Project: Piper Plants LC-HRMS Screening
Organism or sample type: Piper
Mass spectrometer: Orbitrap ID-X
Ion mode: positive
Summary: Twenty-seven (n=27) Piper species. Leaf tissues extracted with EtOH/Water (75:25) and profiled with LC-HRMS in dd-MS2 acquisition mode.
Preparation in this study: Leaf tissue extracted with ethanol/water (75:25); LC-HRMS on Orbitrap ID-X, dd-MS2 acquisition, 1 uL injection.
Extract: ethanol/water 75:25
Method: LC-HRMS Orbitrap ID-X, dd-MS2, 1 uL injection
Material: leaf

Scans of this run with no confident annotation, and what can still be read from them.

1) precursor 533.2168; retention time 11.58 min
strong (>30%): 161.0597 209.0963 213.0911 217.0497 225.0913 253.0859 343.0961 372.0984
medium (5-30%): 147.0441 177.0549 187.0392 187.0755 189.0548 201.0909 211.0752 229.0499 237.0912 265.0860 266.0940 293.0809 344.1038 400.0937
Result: Tentative formulas, best first: C31H33O8+ 0.76; C23H37N2O10S+ 0.12. Under C31H33O8+: peaks explained: 343.0961 C22H15O4+, 293.0809 C18H13O4+, 265.0860 C17H13O3+, 253.0859 C16H13O3+, 237.0912 C16H13O2+, 229.0499 C13H9O4+, 225.0913 C15H13O2+, 217.0497 C12H9O4+, 213.0911 C14H13O2+, 211.0752 C14H11O2+, 209.0963 C15H13O+, 201.0909 C13H13O2+, 189.0548 C11H9O3+, 187.0755 C12H11O2+, 187.0392 C11H7O3+, 177.0549 C10H9O3+, 161.0597 C10H9O2+, 147.0441 C9H7O2+.

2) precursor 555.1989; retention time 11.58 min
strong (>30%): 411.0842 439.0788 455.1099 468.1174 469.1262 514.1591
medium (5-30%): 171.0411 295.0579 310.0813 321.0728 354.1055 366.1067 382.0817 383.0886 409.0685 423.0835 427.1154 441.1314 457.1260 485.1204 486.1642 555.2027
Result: Tentative formulas, best first: C26H36O11P+ 0.33; C31H32NaO8+ 0.20.

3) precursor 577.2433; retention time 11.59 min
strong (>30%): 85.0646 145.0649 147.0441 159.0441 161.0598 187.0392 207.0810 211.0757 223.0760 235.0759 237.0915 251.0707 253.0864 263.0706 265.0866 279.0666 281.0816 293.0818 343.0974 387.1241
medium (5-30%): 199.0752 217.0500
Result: Tentative formulas, best first: C28H42NaO9S+ 0.12. Low-mass fragments fit 85.0646 C5H9O+.

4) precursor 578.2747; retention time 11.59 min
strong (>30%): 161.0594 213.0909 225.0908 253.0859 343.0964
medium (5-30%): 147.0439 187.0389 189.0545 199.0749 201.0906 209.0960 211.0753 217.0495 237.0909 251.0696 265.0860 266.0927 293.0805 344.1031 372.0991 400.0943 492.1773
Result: Tentative formulas, best first: C33H40NO8+ 0.68. Under C33H40NO8+: fragment formulas: 343.0964 C22H15O4+, 293.0805 C18H13O4+, 265.0860 C17H13O3+, 253.0859 C16H13O3+, 251.0696 C16H11O3+, 237.0909 C16H13O2+, 225.0908 C15H13O2+, 217.0495 C12H9O4+, 213.0909 C14H13O2+, 211.0753 C14H11O2+, 209.0960 C15H13O+, 201.0906 C13H13O2+, 199.0749 C13H11O2+, 189.0545 C11H9O3+, 187.0389 C11H7O3+, 161.0594 C10H9O2+, 147.0439 C9H7O2+.

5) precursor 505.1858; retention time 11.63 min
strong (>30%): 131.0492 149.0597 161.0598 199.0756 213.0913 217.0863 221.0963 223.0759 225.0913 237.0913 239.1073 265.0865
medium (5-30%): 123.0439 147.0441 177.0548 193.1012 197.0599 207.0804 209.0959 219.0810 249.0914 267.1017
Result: Likely calcium adduct ion: CaC17H39NO11S+. Estimated probability 0.55.

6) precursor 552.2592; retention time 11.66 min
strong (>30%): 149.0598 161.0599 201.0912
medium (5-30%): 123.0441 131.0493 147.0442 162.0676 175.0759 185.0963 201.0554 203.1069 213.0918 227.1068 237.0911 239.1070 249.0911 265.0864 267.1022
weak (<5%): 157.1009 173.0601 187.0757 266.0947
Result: Best ion formula, uncertain: C31H38NO8+. Estimated probability 0.60.
Peak assignments: 123.0441 = C7H7O2+ | 131.0493 = C9H7O+ | 147.0442 = C9H7O2+ | 149.0598 = C9H9O2+ | 157.1009 = C12H13+ | 161.0599 = C10H9O2+ | 173.0601 = C11H9O2+ | 175.0759 = C11H11O2+ | 185.0963 = C13H13O+ | 187.0757 = C12H11O2+ | 201.0912 = C13H13O2+ | 203.1069 = C13H15O2+ | 213.0918 = C14H13O2+ | 227.1068 = C15H15O2+ | 237.0911 = C16H13O2+ | 239.1070 = C16H15O2+ | 249.0911 = C17H13O2+ | 265.0864 = C17H13O3+ | 267.1022 = C17H15O3+

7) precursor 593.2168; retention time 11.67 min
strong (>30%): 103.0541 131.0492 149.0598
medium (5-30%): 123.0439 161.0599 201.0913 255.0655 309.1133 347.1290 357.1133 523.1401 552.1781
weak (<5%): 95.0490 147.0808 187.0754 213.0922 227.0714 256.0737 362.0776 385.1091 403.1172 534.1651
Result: Tentative formulas, best first: C31H38NaO8S+ 0.13. Low-mass fragments fit 123.0439 C7H7O2+, 103.0541 C8H7+.

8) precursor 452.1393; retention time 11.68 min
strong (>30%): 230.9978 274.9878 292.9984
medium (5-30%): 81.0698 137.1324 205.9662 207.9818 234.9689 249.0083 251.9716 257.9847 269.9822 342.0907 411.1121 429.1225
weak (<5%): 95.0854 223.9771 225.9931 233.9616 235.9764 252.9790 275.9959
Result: Tentative formulas, best first: C15H27NNaO13+ 0.11. Low-mass fragments fit 137.1324 C10H17+, 81.0698 C6H9+.

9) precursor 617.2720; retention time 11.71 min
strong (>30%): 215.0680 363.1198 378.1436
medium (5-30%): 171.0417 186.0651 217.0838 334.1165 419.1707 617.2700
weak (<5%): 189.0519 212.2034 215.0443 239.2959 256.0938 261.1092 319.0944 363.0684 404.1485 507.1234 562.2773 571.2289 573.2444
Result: Ion C34H42NaO9+, likely [M+Na]+ of C34H42O9; structure open. Estimated probability 0.74.
Peak assignments: 171.0417 = C9H8NaO2+ | 186.0651 = C10H11NaO2+• | 215.0680 = C11H12NaO3+ | 217.0838 = C11H14NaO3+ | 363.1198 = C20H20NaO5+ | 378.1436 = C21H23NaO5+• | 419.1707 = C22H27O8+ | 573.2444 = C32H38NaO8+ loss of C2H4O | 617.2700 = C34H42NaO9+ precursor

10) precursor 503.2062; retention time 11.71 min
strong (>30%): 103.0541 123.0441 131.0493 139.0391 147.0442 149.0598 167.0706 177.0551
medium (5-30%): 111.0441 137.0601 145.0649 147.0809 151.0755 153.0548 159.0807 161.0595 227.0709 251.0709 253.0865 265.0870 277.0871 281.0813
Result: Tentative formulas, best first: C30H31O7+ 0.77. Under C30H31O7+: fragment formulas: 281.0813 C17H13O4+, 253.0865 C16H13O3+, 251.0709 C16H11O3+, 227.0709 C14H11O3+, 177.0551 C10H9O3+, 167.0706 C9H11O3+, 161.0595 C10H9O2+, 159.0807 C11H11O+, 153.0548 C8H9O3+, 151.0755 C9H11O2+, 149.0598 C9H9O2+, 147.0809 C10H11O+, 147.0442 C9H7O2+, 145.0649 C10H9O+, 139.0391 C7H7O3+, 137.0601 C8H9O2+, 131.0493 C9H7O+, 123.0441 C7H7O2+, 111.0441 C6H7O2+, 103.0541 C8H7+.

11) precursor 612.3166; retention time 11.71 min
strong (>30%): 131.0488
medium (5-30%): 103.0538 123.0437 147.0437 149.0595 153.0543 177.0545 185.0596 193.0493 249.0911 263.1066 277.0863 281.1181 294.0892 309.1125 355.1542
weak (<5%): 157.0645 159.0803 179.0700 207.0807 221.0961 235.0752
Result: Best ion formula, uncertain: C34H46NO9+. This ion alone may not settle the call. Estimated probability 0.76.
Peak assignments: 103.0538 = C8H7+ | 123.0437 = C7H7O2+ | 131.0488 = C9H7O+ | 147.0437 = C9H7O2+ | 149.0595 = C9H9O2+ | 153.0543 = C8H9O3+ | 177.0545 = C10H9O3+ | 185.0596 = C12H9O2+ | 193.0493 = C10H9O4+ | 207.0807 = C15H11O+ | 221.0961 = C16H13O+ | 249.0911 = C17H13O2+ | 263.1066 = C18H15O2+ | 277.0863 = C18H13O3+ | 309.1125 = C19H17O4+ | 355.1542 = C21H23O5+

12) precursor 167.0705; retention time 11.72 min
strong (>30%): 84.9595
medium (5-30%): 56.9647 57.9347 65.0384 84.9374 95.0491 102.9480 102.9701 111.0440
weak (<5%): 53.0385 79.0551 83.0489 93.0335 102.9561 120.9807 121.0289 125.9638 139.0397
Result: Best ion formula, uncertain: C9H11O3+. This spectrum alone may not be enough to confirm it. Some main peaks are unassigned, so the spectrum may be mixed.

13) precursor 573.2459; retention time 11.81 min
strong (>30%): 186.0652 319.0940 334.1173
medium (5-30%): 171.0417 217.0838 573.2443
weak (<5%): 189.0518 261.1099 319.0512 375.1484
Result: Best ion formula, uncertain: C32H38NaO8+. Estimated probability 0.57.
Peak assignments: 171.0417 = C9H8NaO2+ | 186.0652 = C10H11NaO2+• | 217.0838 = C11H14NaO3+ | 319.0940 = C18H16NaO4+ | 334.1173 = C19H19NaO4+• | 573.2443 = C32H38NaO8+ precursor

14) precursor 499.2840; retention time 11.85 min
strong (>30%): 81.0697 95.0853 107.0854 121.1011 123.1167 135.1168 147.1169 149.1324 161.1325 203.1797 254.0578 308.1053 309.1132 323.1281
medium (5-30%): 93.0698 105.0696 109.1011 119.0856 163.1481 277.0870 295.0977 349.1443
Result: Low-mass fragments fit 163.1481 C12H19+, 161.1325 C12H17+, 149.1324 C11H17+, 147.1169 C11H15+, 135.1168 C10H15+, 123.1167 C9H15+, 121.1011 C9H13+, 119.0856 C9H11+, 109.1011 C8H13+, 107.0854 C8H11+, 105.0696 C8H9+, 95.0853 C7H11+, 93.0698 C7H9+, 81.0697 C6H9+.

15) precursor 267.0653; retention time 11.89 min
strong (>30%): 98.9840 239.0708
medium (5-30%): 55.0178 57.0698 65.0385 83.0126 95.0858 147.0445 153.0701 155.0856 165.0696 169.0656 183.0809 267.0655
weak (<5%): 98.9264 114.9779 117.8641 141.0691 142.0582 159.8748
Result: Best ion formula, uncertain: C16H11O4+. Estimated probability 0.58.
Peak assignments: 55.0178 = C3H3O+ | 65.0385 = C5H5+ | 83.0126 = C4H3O2+ | 147.0445 = C9H7O2+ | 153.0701 = C12H9+ | 165.0696 = C13H9+ | 183.0809 = C13H11O+ loss of C3O3 | 239.0708 = C15H11O3+ loss of CO | 267.0655 = C16H11O4+ precursor

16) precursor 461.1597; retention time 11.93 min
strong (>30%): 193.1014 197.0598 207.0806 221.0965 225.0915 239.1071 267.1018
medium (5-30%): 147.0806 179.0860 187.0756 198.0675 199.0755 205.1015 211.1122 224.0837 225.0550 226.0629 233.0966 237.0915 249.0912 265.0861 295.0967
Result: Ion C27H25O7+, likely [M+H]+ of C27H24O7; structure open. Estimated probability 0.78.
Peak assignments: 147.0806 = C10H11O+ | 179.0860 = C14H11+ | 187.0756 = C12H11O2+ | 193.1014 = C15H13+ | 197.0598 = C13H9O2+ | 198.0675 = C13H10O2+• | 199.0755 = C13H11O2+ | 205.1015 = C16H13+ | 207.0806 = C15H11O+ | 211.1122 = C15H15O+ | 221.0965 = C16H13O+ | 224.0837 = C15H12O2+• | 225.0550 = C14H9O3+ | 225.0915 = C15H13O2+ | 226.0629 = C14H10O3+• | 233.0966 = C17H13O+ | 237.0915 = C16H13O2+ | 239.1071 = C16H15O2+ | 249.0912 = C17H13O2+ | 265.0861 = C17H13O3+ | 267.1018 = C17H15O3+ | 295.0967 = C18H15O4+

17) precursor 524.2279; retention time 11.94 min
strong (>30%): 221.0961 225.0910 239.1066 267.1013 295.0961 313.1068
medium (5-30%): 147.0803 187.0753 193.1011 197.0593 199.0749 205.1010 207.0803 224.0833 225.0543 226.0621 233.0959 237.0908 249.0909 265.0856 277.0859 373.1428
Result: Tentative formulas, best first: C29H34NO8+ 0.82; C21H38N3O10S+ 0.10. Under C29H34NO8+: assigned ions: 373.1428 C24H21O4+, 313.1068 C18H17O5+, 295.0961 C18H15O4+, 277.0859 C18H13O3+, 267.1013 C17H15O3+, 265.0856 C17H13O3+, 249.0909 C17H13O2+, 239.1066 C16H15O2+, 237.0908 C16H13O2+, 233.0959 C17H13O+, 225.0910 C15H13O2+, 225.0543 C14H9O3+, 221.0961 C16H13O+, 207.0803 C15H11O+, 205.1010 C16H13+, 199.0749 C13H11O2+, 197.0593 C13H9O2+, 193.1011 C15H13+, 187.0753 C12H11O2+, 147.0803 C10H11O+.

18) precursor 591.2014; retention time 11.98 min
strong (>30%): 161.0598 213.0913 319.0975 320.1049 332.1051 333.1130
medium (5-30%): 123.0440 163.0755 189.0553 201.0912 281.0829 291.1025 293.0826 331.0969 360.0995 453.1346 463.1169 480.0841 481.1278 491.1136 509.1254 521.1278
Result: Tentative formulas, best first: C22H36N2NaO15+ 0.12. Low-mass fragments fit 123.0440 C7H7O2+.

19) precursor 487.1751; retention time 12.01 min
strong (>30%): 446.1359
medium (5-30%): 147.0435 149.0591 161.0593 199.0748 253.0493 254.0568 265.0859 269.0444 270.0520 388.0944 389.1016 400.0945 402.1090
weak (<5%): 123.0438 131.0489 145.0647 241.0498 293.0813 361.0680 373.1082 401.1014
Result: Tentative formulas, best first: C29H27O7+ 0.89. Under C29H27O7+: fragments: 401.1014 C24H17O6+, 389.1016 C23H17O6+, 269.0444 C15H9O5+, 265.0859 C17H13O3+, 253.0493 C15H9O4+, 199.0748 C13H11O2+, 161.0593 C10H9O2+, 149.0591 C9H9O2+, 147.0435 C9H7O2+, 145.0647 C10H9O+, 131.0489 C9H7O+, 123.0438 C7H7O2+.

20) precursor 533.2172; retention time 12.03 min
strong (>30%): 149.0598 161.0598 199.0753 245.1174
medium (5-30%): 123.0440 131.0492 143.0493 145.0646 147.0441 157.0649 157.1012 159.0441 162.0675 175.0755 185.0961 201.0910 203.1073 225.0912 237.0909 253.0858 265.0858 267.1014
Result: Best ion formula, uncertain: C31H33O8+. Estimated probability 0.81.
Peak assignments: 123.0440 = C7H7O2+ | 131.0492 = C9H7O+ | 143.0493 = C10H7O+ | 145.0646 = C10H9O+ | 147.0441 = C9H7O2+ | 149.0598 = C9H9O2+ | 157.0649 = C11H9O+ | 157.1012 = C12H13+ | 159.0441 = C10H7O2+ | 161.0598 = C10H9O2+ | 162.0675 = C10H10O2+• | 175.0755 = C11H11O2+ | 185.0961 = C13H13O+ | 199.0753 = C13H11O2+ | 201.0910 = C13H13O2+ | 203.1073 = C13H15O2+ | 225.0912 = C15H13O2+ | 237.0909 = C16H13O2+ | 245.1174 = C15H17O3+ | 253.0858 = C16H13O3+ | 265.0858 = C17H13O3+ | 267.1014 = C17H15O3+

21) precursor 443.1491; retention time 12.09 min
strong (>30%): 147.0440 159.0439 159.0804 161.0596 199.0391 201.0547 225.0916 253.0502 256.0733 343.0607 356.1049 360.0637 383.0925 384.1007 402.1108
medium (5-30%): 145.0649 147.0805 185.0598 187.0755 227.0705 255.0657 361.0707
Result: Ion C27H23O6+, likely [M+H]+ of C27H22O6; structure open. Estimated probability 0.78.
Candidates for C27H22O6 [M+H]+, with the chance of each: Mulberrofuran H, CC12C=C(c3c(O)cc(-c4cc5ccc(O)cc5o4)cc3O)CC(C1)c1ccc(O)cc1O2, p=0.13 | not listed, p=0.87
Peak assignments: 145.0649 = C10H9O+ | 147.0440 = C9H7O2+ | 147.0805 = C10H11O+ | 159.0439 = C10H7O2+ | 159.0804 = C11H11O+ | 161.0596 = C10H9O2+ | 185.0598 = C12H9O2+ | 187.0755 = C12H11O2+ | 199.0391 = C12H7O3+ | 201.0547 = C12H9O3+ | 225.0916 = C15H13O2+ | 227.0705 = C14H11O3+ | 253.0502 = C15H9O4+ | 255.0657 = C15H11O4+ | 256.0733 = C15H12O4+• | 343.0607 = C21H11O5+ | 356.1049 = C23H16O4+• | 360.0637 = C21H12O6+• | 361.0707 = C21H13O6+ loss of C6H10 | 402.1108 = C24H18O6+•

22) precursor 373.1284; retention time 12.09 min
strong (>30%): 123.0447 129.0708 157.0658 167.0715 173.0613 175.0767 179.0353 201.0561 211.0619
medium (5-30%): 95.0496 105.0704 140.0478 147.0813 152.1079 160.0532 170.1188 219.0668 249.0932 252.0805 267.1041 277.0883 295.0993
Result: Low-mass fragments fit 95.0496 C6H7O+.
